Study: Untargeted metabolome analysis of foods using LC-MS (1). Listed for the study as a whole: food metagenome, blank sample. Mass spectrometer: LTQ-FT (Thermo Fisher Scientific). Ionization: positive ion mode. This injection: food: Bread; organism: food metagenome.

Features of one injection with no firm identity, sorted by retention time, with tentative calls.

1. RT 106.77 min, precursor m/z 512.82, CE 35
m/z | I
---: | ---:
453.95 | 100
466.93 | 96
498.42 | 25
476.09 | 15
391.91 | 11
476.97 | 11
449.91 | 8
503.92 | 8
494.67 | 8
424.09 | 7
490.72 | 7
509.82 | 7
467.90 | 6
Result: Likely inorganic or metal-containing ion.

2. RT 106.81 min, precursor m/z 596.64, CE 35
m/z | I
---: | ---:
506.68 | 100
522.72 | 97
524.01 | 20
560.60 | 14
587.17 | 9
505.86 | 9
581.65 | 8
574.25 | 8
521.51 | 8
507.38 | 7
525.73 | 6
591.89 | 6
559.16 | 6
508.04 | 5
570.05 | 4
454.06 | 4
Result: Likely inorganic or metal-containing ion.

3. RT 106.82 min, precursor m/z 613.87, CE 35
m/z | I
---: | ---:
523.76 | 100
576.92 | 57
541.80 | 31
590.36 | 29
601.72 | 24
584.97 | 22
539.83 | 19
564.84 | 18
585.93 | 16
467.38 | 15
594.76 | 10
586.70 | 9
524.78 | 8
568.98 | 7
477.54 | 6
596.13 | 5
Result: Likely inorganic or metal-containing ion. The spectrum may be mixed.
